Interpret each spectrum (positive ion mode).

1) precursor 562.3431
89.060 [100] [C4H9O2+]
562.346 [78] [precursor]
133.086 [62]
167.055 [56] [C5H11O6+]
119.052 [44]
195.050 [39] [C6H11O7+]
147.047 [34]
207.105 [31] [C15H13N+•]
163.078 [31]
93.037 [21]
177.112 [19]
87.044 [17] [C4H7O2+]
95.016 [17]
251.131 [17] [C17H17NO+•]
73.028 [16] [C3H5O2+]
425.256 [15]
149.045 [12] [C5H9O5+]
281.123 [11] [C11H21O8+]
169.034 [8] [C4H9O7+]
237.097 [8] [C9H17O7+]
165.058 [8]
193.071 [7] [C7H13O6+]
121.031 [7]
71.049 [7] [C4H7O+]
191.074 [7]
189.094 [6]
115.075 [6] [C6H11O2+]
75.026 [6]
ID: Ion formula probably C24H52NO13+. The call may need more than this one scan. (p = 0.56). Observed at 4.9 min.

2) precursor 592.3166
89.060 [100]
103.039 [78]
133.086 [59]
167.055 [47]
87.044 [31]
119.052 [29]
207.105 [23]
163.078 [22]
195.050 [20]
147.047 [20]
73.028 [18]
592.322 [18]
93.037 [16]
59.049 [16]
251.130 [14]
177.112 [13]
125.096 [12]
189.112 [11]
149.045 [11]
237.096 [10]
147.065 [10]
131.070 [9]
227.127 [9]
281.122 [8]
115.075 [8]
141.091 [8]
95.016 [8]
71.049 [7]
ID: By mass alone: 149.045 C5H9O5+, 147.065 C6H11O4+, 141.091 C8H13O2+, 131.070 C6H11O3+, 125.096 C8H13O+, 115.075 C6H11O2+, 103.039 C4H7O3+, 89.060 C4H9O2+, 87.044 C4H7O2+, 73.028 C3H5O2+, 71.049 C4H7O+, 59.049 C3H7O+. Commonly read as 89.060 (polyethylene glycol unit), though other structures fit. No formula scored well. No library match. Observed at 5.0 min.

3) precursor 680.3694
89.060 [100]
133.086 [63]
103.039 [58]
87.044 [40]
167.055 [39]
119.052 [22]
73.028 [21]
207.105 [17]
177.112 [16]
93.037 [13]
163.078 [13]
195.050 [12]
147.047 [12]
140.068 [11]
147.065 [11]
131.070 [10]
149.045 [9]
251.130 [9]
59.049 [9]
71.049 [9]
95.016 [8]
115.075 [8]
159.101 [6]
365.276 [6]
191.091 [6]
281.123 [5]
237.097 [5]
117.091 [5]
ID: By mass alone: 159.101 C8H15O3+, 131.070 C6H11O3+, 115.075 C6H11O2+, 103.039 C4H7O3+, 89.060 C4H9O2+, 87.044 C4H7O2+, 73.028 C3H5O2+, 71.049 C4H7O+, 59.049 C3H7O+. Commonly read as 89.060 (polyethylene glycol unit), though other structures fit. No formula scored well. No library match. Observed at 5.1 min.

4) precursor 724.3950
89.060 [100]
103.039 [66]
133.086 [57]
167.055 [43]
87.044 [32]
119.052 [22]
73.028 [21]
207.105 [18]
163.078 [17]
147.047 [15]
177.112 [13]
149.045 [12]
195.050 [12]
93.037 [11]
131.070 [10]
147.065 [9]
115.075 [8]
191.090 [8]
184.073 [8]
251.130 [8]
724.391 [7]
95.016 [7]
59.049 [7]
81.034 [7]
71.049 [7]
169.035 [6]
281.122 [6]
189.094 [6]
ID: By mass alone: 149.045 C5H9O5+, 147.065 C6H11O4+, 131.070 C6H11O3+, 115.075 C6H11O2+, 103.039 C4H7O3+, 89.060 C4H9O2+, 87.044 C4H7O2+, 81.034 C5H5O+, 73.028 C3H5O2+, 71.049 C4H7O+, 59.049 C3H7O+. Commonly read as 89.060 (polyethylene glycol unit), though other structures fit. Formula candidates: C34H62NO13S+ (97% of fragment height). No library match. Observed at 5.1 min.

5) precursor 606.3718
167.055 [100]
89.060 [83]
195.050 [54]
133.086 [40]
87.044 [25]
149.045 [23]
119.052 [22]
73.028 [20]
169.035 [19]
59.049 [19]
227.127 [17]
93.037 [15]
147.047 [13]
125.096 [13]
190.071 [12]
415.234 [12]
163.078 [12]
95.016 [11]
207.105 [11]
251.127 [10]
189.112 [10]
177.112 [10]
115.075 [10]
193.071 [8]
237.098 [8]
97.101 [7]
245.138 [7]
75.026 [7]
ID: By mass alone: 149.045 C5H9O5+, 125.096 C8H13O+, 115.075 C6H11O2+, 97.101 C7H13+, 89.060 C4H9O2+, 87.044 C4H7O2+, 73.028 C3H5O2+, 59.049 C3H7O+. Commonly read as 89.060 (polyethylene glycol unit), though other structures fit. No formula scored well. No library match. Observed at 5.3 min.

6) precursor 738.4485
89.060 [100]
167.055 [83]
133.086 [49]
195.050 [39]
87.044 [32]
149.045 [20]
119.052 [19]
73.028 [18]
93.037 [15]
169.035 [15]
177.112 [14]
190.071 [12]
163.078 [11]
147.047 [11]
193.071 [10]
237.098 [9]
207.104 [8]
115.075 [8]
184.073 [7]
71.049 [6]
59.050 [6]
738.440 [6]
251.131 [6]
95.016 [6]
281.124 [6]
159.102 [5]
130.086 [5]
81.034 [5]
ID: By mass alone: 159.102 C8H15O3+, 149.045 C5H9O5+, 130.086 C6H12NO2+, 115.075 C6H11O2+, 89.060 C4H9O2+, 87.044 C4H7O2+, 81.034 C5H5O+, 73.028 C3H5O2+, 71.049 C4H7O+, 59.050 C3H7O+. Commonly read as 89.060 (polyethylene glycol unit), though other structures fit. No formula scored well. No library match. Observed at 5.3 min.

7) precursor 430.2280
73.028 [100] [C3H5O2+]
177.040 [15] [C6H9O6+]
321.172 [15]
205.107 [13] [C9H17O5+]
119.052 [8]
89.060 [7] [C4H9O2+]
121.032 [7]
125.096 [6] [C8H13O+]
167.055 [6] [C5H11O6+]
145.068 [4]
97.101 [4] [C7H13+]
117.054 [4]
107.085 [3]
59.049 [3]
279.127 [3]
99.044 [3]
95.085 [3]
81.070 [3]
ID: Ion formula probably C17H36NO11+. (p = 0.66). Observed at 5.4 min.

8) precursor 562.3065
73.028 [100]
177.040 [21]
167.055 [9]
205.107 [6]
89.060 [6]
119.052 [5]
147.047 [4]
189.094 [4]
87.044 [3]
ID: By mass alone: 89.060 C4H9O2+, 73.028 C3H5O2+. No formula scored well. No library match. Observed at 5.4 min.

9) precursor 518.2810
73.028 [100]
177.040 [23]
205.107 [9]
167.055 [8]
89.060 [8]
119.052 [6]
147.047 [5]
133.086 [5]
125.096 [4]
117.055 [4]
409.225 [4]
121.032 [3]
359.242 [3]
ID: By mass alone: 89.060 C4H9O2+, 73.028 C3H5O2+. No formula scored well. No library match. Observed at 5.4 min.

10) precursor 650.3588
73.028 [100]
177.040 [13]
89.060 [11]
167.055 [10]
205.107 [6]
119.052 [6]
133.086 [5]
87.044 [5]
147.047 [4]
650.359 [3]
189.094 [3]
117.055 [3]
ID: By mass alone: 89.060 C4H9O2+, 87.044 C4H7O2+, 73.028 C3H5O2+. No formula scored well. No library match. Observed at 5.4 min.

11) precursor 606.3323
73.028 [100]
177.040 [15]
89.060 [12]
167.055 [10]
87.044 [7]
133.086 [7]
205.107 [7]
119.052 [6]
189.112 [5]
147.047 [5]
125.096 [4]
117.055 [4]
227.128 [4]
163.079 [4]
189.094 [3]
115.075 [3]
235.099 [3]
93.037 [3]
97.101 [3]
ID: By mass alone: 89.060 C4H9O2+, 87.044 C4H7O2+, 73.028 C3H5O2+. Formula candidates: C29H52NO10S+ (100% of fragment height). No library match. Observed at 5.4 min.

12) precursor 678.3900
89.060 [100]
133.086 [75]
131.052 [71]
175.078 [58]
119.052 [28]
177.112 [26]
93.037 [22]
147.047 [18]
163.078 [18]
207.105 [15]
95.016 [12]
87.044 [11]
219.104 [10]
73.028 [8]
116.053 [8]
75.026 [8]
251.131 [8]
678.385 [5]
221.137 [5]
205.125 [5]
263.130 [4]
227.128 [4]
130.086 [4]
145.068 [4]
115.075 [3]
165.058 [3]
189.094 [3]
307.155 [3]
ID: By mass alone: 89.060 C4H9O2+, 87.044 C4H7O2+, 73.028 C3H5O2+. Commonly read as 89.060 (polyethylene glycol unit), though other structures fit. Formula candidates: C33H60NO11S+ (100% of fragment height). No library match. Observed at 5.5 min.

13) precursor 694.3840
73.028 [100] [C3H5O2+]
89.060 [19] [C4H9O2+]
167.055 [12] [C5H11O6+]
87.044 [12] [C4H7O2+]
177.040 [10] [C6H9O6+]
133.086 [9]
205.107 [8] [C9H17O5+]
119.052 [6]
147.047 [4]
93.037 [3]
189.094 [3]
163.078 [3]
71.049 [3]
ID: C29H60NO17+; most likely C29H56O17 as [M+NH4]+. No structure assigned. Likely class: Carboxylic acids and derivatives. (p = 0.72). Observed at 5.5 min.
Candidates for C29H56O17 [M+NH4]+, with the chance of each: COC(=O)COCCOCCOCCOCCOCCOCCOCCOCCOCCOCCOCCOCCOCC(=O)O 0.14; O=COCCOCCOCCOCCOCCOCCOCCOCCOCCOCCOCCOCCOCCOCC(=O)O (in silico) 0.07; something else 0.79

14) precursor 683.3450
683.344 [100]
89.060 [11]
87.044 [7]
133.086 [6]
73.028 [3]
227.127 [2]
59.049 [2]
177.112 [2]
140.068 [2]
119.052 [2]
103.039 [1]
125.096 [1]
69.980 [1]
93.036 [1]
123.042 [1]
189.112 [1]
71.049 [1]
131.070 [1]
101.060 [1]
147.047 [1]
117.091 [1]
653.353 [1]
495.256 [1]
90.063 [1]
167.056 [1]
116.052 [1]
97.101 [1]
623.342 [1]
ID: By mass alone: 131.070 C6H11O3+, 125.096 C8H13O+, 117.091 C6H13O2+, 103.039 C4H7O3+, 101.060 C5H9O2+, 97.101 C7H13+, 89.060 C4H9O2+, 87.044 C4H7O2+, 73.028 C3H5O2+, 71.049 C4H7O+, 59.049 C3H7O+. Commonly read as 89.060 (polyethylene glycol unit), though other structures fit. No formula scored well. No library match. Observed at 5.5 min.

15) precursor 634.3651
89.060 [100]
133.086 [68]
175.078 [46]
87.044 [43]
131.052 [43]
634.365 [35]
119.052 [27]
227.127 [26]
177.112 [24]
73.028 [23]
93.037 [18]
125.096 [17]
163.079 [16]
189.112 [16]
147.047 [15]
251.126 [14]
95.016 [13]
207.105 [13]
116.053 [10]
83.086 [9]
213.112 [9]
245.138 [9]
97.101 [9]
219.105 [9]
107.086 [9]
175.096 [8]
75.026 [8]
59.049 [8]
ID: By mass alone: 125.096 C8H13O+, 107.086 C8H11+, 97.101 C7H13+, 89.060 C4H9O2+, 87.044 C4H7O2+, 83.086 C6H11+, 73.028 C3H5O2+, 59.049 C3H7O+. Commonly read as 89.060 (polyethylene glycol unit), though other structures fit. No formula scored well. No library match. Observed at 5.5 min.

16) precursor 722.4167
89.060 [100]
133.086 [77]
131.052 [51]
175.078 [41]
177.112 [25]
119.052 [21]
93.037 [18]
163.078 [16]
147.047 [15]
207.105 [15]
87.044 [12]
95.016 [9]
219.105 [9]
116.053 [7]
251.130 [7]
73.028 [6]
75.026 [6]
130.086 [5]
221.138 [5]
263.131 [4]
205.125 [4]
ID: By mass alone: 130.086 C6H12NO2+, 89.060 C4H9O2+, 87.044 C4H7O2+, 73.028 C3H5O2+. Commonly read as 89.060 (polyethylene glycol unit), though other structures fit. Formula candidates: C32H68NO12S2+ (100% of fragment height). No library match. Observed at 5.5 min.

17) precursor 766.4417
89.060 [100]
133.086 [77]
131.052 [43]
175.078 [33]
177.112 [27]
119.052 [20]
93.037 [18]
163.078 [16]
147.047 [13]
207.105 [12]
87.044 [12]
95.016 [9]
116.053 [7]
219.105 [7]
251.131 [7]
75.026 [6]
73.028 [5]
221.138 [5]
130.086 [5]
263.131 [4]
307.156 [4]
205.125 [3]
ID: By mass alone: 89.060 C4H9O2+, 87.044 C4H7O2+, 73.028 C3H5O2+. Commonly read as 89.060 (polyethylene glycol unit), though other structures fit. No formula scored well. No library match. Observed at 5.5 min.

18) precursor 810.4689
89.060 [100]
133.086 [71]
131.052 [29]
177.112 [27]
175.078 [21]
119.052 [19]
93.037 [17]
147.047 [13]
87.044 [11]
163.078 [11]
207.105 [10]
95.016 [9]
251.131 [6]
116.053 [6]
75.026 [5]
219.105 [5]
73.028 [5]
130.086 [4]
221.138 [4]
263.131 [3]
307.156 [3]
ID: By mass alone: 89.060 C4H9O2+, 87.044 C4H7O2+. Commonly read as 89.060 (polyethylene glycol unit), though other structures fit. No formula scored well. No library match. Observed at 5.5 min.

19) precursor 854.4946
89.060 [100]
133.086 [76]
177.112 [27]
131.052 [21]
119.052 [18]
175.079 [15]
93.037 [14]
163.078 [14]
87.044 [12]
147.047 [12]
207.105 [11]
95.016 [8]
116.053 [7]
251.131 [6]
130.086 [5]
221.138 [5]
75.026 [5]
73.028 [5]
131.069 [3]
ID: By mass alone: 130.086 C6H12NO2+, 89.060 C4H9O2+, 87.044 C4H7O2+. Commonly read as 89.060 (polyethylene glycol unit), though other structures fit. No formula scored well. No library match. Observed at 5.5 min.

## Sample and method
Source given for the study: built environment
Acquired on: Q Exactive
Sample: method: C18 positive ESI Q Exactive Plus; setting: research building; extract: 50% ethanol; surface location: WomensRestroom_DoorHandle; material: metal surface swab
Study: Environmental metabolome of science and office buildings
